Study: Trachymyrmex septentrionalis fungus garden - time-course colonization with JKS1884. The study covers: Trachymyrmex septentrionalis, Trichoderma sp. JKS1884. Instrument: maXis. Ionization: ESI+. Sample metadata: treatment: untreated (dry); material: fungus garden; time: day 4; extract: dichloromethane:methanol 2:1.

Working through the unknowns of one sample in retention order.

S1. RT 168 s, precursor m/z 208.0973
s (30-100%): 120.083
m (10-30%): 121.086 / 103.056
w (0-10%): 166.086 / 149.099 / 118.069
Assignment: Best ion formula, uncertain: C11H14NO3+. A better scan would help confirm this. Much of the strong signal is not assigned to this ion.

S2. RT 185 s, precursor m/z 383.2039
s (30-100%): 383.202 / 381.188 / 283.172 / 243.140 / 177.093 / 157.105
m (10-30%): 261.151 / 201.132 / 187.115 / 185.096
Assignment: Not annotated.

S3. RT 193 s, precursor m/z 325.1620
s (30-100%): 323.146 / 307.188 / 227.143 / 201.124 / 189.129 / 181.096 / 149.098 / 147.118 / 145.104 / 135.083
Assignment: Low-mass fragments fit 147.118 C11H15+.

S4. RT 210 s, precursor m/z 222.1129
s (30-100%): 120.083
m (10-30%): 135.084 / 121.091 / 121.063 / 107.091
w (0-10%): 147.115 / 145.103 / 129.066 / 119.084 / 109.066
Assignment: Low-mass fragments fit 145.103 C11H13+.

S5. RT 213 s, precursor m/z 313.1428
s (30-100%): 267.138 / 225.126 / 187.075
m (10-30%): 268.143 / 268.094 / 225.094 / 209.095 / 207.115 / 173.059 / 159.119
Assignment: Best ion formula, uncertain: C19H21O4+. Another ion of the same compound would help confirm this.

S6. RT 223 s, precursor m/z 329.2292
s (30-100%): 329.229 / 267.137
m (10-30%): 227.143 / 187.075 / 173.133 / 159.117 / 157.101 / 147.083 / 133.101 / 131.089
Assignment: No confident match or formula.

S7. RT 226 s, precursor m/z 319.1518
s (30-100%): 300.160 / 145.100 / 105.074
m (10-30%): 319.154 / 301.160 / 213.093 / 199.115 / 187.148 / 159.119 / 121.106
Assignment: Ion formula C16H24NaO5+; adduct and structure open. Another ion of the same compound would help confirm this.

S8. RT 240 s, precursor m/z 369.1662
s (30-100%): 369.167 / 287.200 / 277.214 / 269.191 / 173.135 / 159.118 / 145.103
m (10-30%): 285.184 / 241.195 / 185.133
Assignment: Ion formula C20H26NaO5+; adduct and structure open. A better scan would help confirm this. Estimated probability 0.90.
Peaks:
  m/z 369.167 C20H26NaO5+ precursor
  m/z 285.184 C17H26NaO2+ (loss of C3O3)
  m/z 185.133 C14H17+
  m/z 173.135 C13H17+
  m/z 159.118 C12H15+

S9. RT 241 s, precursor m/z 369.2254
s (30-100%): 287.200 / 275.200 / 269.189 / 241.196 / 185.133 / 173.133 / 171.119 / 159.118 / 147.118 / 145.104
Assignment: Ion formula C20H33O6+; adduct and structure open. Another ion of the same compound would help confirm this.

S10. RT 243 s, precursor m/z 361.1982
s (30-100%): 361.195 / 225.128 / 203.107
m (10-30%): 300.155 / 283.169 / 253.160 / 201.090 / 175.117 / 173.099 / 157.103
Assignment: Low-mass fragments fit 157.103 C12H13+.

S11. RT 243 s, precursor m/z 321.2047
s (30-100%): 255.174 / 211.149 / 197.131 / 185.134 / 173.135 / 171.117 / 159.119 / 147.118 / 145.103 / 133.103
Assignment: Ion C19H29O4+, likely [M+H]+ of C19H28O4; structure open. Estimated probability 0.84.
Peaks:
  m/z 255.174 C18H23O+ (loss of CH6O3)
  m/z 211.149 C16H19+
  m/z 185.134 C14H17+
  m/z 173.135 C13H17+
  m/z 171.117 C13H15+
  m/z 159.119 C12H15+
  m/z 147.118 C11H15+
  m/z 145.103 C11H13+
  m/z 133.103 C10H13+

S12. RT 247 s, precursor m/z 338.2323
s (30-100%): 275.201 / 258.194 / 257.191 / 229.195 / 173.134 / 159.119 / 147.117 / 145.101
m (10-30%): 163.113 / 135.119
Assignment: Best ion formula, uncertain: C19H32NO4+. Estimated probability 0.86.
Peaks:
  m/z 275.201 C18H27O2+ (loss of CH5NO2)
  m/z 257.191 C18H25O+ (loss of CH7NO3)
  m/z 229.195 C17H25+
  m/z 173.134 C13H17+
  m/z 163.113 C11H15O+
  m/z 147.117 C11H15+
  m/z 145.101 C11H13+

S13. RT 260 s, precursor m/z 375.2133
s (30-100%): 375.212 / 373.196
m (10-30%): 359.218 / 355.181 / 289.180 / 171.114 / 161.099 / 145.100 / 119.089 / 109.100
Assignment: Not annotated.

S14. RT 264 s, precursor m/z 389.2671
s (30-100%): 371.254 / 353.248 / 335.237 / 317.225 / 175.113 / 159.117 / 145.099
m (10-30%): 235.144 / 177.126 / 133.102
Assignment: Ion formula C24H37O4+; adduct and structure open.

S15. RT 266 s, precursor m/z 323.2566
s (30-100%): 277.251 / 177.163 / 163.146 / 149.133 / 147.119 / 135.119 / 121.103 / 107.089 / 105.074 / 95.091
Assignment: Ion formula C20H35O3+; adduct and structure open. Much of the strong signal is not assigned to this ion.

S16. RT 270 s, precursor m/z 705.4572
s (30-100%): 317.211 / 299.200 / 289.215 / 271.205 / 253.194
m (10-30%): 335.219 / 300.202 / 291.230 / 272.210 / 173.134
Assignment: Low-mass fragments fit 173.134 C13H17+.

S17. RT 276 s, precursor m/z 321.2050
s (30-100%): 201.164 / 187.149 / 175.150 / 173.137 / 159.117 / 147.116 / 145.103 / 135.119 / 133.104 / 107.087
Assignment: Ion C19H29O4+, likely [M+H]+ of C19H28O4; structure open.

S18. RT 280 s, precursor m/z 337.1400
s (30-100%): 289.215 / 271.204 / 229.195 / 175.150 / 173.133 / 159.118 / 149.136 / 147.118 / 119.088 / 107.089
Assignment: Ion formula C19H22NaO4+; adduct and structure open. Another ion of the same compound would help confirm this. Much of the strong signal is not assigned to this ion.

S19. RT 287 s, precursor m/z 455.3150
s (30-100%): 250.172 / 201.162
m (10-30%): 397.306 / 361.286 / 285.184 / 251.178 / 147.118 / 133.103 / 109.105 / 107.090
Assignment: Best ion formula, uncertain: C29H43O4+.

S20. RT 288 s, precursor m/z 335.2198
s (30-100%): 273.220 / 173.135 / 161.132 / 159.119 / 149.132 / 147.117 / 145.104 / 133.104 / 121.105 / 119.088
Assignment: Ion formula C20H31O4+; adduct and structure open. A better scan would help confirm this.

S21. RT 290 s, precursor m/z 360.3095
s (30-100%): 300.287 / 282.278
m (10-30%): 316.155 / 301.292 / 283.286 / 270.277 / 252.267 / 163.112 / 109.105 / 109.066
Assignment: Best ion formula, uncertain: C20H42NO4+.

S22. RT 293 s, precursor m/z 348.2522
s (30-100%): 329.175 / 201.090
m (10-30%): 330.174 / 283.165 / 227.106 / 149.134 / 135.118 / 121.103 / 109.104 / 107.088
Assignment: Ion formula C21H34NO3+; adduct and structure open. Much of the strong signal is not assigned to this ion.

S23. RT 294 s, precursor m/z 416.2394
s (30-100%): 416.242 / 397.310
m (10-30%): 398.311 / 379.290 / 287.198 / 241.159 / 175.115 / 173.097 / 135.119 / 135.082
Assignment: Ion C22H35NNaO5+, likely [M+Na]+ of C22H35NO5; structure open. Another ion of the same compound would help confirm this. Estimated probability 0.91.
Peaks:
  m/z 416.242 C22H35NNaO5+ precursor
  m/z 173.097 C12H13O+
  m/z 135.119 C10H15+

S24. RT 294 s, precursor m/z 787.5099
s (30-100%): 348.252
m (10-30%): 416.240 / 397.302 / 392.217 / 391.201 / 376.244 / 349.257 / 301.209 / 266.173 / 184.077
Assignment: Best ion formula, uncertain: C44H71N2O10+. Another ion of the same compound would help confirm this. Estimated probability 0.60.
Peaks:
  m/z 416.240 C31H30N+
  m/z 184.077 C12H10NO+

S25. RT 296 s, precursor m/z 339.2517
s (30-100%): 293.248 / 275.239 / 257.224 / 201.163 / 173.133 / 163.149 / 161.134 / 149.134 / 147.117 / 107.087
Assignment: Losses from the precursor: CH2O2 to 293.248, CH2O2 + H2O to 275.239. Tentative formulas, best first: C20H35O4+ (50% of fragment height). If right, neutral C20H34O4, [M+H]+. Under C20H35O4+: assigned ions: 293.248 C19H33O2+, 275.239 C19H31O+, 173.133 C13H17+, 163.149 C12H19+, 161.134 C12H17+, 149.134 C11H17+, 147.117 C11H15+, 107.087 C8H11+.

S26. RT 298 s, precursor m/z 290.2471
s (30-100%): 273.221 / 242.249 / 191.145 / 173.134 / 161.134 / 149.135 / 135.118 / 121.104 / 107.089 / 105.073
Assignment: Best ion formula, uncertain: C19H32NO+.

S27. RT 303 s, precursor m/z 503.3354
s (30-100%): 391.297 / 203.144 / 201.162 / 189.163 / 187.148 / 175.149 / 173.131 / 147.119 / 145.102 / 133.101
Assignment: Ion C30H47O6+, likely [M+H]+ of C30H46O6; structure open.

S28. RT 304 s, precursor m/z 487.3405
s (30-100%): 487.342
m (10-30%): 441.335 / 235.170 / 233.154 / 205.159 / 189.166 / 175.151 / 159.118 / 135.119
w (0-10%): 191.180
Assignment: Ion C30H47O5+, likely [M+H]+ of C30H46O5; structure open. Likely class: Prenol lipids. Estimated probability 0.94.
Peaks:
  m/z 487.342 C30H47O5+ precursor
  m/z 235.170 C15H23O2+
  m/z 233.154 C15H21O2+
  m/z 205.159 C14H21O+
  m/z 191.180 C14H23+
  m/z 189.166 C14H21+
  m/z 159.118 C12H15+

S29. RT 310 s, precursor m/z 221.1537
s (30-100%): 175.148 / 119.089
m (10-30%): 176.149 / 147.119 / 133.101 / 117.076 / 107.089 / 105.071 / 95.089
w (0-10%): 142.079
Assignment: Ion formula C14H21O2+; adduct and structure open. A better scan would help confirm this. Much of the strong signal is not assigned to this ion.

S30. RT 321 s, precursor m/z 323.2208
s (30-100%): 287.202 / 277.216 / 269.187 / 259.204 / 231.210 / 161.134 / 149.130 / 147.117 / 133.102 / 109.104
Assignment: Ion formula C19H31O4+; adduct and structure open.

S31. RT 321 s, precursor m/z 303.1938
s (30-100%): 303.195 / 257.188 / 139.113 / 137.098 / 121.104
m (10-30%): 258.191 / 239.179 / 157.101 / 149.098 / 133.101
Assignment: Best ion formula, uncertain: C17H28NaO3+. Possibly formed in the source. Estimated probability 0.75.
Peaks:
  m/z 303.195 C17H28NaO3+ precursor
  m/z 257.188 C16H26NaO+ (loss of CH2O2)
  m/z 157.101 C12H13+
  m/z 149.098 C10H13O+
  m/z 139.113 C9H15O+
  m/z 133.101 C10H13+

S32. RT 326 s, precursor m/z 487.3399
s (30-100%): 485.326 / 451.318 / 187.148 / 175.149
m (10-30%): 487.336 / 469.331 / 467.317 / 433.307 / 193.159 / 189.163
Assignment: Ion C30H47O5+, likely [M+H]+ of C30H46O5; structure open.

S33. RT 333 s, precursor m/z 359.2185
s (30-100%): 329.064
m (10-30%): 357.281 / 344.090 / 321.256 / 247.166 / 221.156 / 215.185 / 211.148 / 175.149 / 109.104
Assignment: Best ion formula, uncertain: C20H32NaO4+. Much of the strong signal is not assigned to this ion.

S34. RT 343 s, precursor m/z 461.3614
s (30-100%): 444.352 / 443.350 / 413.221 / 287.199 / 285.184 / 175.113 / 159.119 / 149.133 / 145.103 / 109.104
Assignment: Best ion formula, uncertain: C29H49O4+. Another ion of the same compound would help confirm this. Much of the strong signal is not assigned to this ion.
